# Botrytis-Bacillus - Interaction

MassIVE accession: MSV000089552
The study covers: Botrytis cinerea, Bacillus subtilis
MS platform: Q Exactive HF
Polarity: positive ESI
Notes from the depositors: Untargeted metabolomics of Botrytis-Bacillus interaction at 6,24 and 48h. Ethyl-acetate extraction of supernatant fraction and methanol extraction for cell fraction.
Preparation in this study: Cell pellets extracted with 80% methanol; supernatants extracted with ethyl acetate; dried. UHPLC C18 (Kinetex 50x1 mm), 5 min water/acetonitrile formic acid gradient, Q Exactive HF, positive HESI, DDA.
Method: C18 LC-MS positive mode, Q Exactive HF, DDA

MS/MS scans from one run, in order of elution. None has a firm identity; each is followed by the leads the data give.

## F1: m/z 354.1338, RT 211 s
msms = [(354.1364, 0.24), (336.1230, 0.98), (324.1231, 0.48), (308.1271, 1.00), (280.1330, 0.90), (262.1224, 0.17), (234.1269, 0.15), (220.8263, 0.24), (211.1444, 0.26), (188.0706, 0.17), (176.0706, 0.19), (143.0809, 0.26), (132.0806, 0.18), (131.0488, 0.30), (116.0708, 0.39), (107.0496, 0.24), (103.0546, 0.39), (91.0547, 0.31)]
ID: Tentative composition C20H20NO5+.
Peak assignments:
91.0547: C7H7+
103.0546: C8H7+
107.0496: C7H7O+
116.0708: C5H10NO2+
131.0488: C9H7O+
132.0806: C9H10N+
176.0706: C10H10NO2+
188.0706: C11H10NO2+
262.1224: C18H16NO+ (loss of C2H4O4)
280.1330: C18H18NO2+ (loss of C2H2O3)
324.1231: C19H18NO4+ (loss of CH2O)
336.1230: C20H18NO4+ (loss of H2O)
354.1364: precursor

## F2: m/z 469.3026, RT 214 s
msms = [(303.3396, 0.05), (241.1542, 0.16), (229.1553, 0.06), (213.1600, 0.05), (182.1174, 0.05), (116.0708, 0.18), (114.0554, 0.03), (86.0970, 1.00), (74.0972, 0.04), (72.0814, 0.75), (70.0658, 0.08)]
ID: Ion C23H41N4O6+, likely [M+H]+ of C23H40N4O6; structure open. Class: Carboxylic acids and derivatives.
Peak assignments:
70.0658: C4H8N+
72.0814: C4H10N+
74.0972: C4H12N+
86.0970: C5H12N+
116.0708: C5H10NO2+
182.1174: C10H16NO2+
213.1600: C11H21N2O2+
229.1553: C11H21N2O3+

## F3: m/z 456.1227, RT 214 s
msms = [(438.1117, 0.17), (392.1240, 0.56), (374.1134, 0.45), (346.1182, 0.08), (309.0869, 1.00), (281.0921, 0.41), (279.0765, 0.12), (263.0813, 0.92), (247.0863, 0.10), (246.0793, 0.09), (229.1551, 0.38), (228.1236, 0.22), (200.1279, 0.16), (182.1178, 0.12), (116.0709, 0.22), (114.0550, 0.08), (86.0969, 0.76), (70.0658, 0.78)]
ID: Ranked ion formulas (unconfirmed): C22H22N3O6S+, score 0.83. If right, neutral C22H21N3O6S, [M+H]+. Under C22H22N3O6S+: main product ions: 438.1117 C22H20N3O5S+, 392.1240 C21H18N3O5+, 374.1134 C21H16N3O4+, 309.0869 C17H13N2O4+, 281.0921 C16H13N2O3+, 279.0765 C16H11N2O3+, 263.0813 C16H11N2O2+, 247.0863 C16H11N2O+, 182.1178 C10H16NO2+, 116.0709 C5H10NO2+, 114.0550 C5H8NO2+, 86.0969 C5H12N+, 70.0658 C4H8N+.

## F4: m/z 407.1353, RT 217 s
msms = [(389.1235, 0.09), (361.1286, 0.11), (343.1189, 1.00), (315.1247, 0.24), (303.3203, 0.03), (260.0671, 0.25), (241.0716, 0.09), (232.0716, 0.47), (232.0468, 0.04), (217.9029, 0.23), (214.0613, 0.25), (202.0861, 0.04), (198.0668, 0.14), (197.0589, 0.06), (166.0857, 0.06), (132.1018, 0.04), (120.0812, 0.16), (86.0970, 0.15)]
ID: Ion C21H19N4O5+, likely [M+H]+ of C21H18N4O5; structure open. Class: Carboxylic acids and derivatives.
Peak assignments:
120.0812: C8H10N+
198.0668: C11H8N3O+
202.0861: C12H12NO2+
214.0613: C11H8N3O2+
232.0716: C11H10N3O3+
260.0671: C12H10N3O4+
315.1247: C19H15N4O+ (loss of C2H4O4)
343.1189: C20H15N4O2+ (loss of CH2O2 + H2O)

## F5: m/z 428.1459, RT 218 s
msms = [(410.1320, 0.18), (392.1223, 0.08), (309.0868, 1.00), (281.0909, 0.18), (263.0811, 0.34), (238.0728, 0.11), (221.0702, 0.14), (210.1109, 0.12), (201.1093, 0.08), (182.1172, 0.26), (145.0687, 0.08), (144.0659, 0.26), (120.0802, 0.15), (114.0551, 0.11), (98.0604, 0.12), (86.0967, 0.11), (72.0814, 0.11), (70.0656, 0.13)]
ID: By mass alone: 144.0659 C6H10NO3+, 114.0551 C5H8NO2+, 98.0604 C5H8NO+, 86.0967 C5H12N+, 72.0814 C4H10N+, 70.0656 C4H8N+.

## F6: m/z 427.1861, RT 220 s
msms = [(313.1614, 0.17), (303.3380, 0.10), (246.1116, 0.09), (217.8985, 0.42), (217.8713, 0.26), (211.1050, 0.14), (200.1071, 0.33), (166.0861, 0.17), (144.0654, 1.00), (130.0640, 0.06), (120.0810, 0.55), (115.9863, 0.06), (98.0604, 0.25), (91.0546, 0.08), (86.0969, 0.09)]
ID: Ion C23H27N2O6+, likely [M+H]+ of C23H26N2O6; structure open. Class: Carboxylic acids and derivatives. This scan alone may not settle the call.
Peak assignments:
86.0969: C5H12N+
91.0546: C7H7+
98.0604: C5H8NO+
120.0810: C8H10N+
144.0654: C6H10NO3+
166.0861: C9H12NO2+
200.1071: C13H14NO+
Chance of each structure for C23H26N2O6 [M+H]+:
O=C(CCCC(=O)NC(Cc1ccccc1)C(=O)O)NC(Cc1ccccc1)C(=O)O (in silico) (10%)
not listed (90%)

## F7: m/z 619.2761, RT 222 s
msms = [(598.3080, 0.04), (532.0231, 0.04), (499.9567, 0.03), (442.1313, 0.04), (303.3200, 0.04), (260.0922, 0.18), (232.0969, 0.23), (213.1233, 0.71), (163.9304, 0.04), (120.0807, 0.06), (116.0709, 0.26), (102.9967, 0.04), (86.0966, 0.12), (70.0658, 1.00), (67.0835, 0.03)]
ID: By mass alone: 120.0807 C8H10N+, 116.0709 C5H10NO2+, 86.0966 C5H12N+, 70.0658 C4H8N+. Often a marker: 70.0658 (proline immonium); isomers are possible.

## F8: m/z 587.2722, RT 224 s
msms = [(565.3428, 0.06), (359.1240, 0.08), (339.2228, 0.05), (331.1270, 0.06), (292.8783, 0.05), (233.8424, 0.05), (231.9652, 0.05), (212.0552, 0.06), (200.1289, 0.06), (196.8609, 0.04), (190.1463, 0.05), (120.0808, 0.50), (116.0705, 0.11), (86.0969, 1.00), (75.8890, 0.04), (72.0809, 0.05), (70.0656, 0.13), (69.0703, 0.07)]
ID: By mass alone: 120.0808 C8H10N+, 116.0705 C5H10NO2+, 86.0969 C5H12N+, 70.0656 C4H8N+, 69.0703 C5H9+. Often a marker: 120.0808 (phenylalanine immonium), 86.0969 (leucine or isoleucine immonium); isomers are possible.
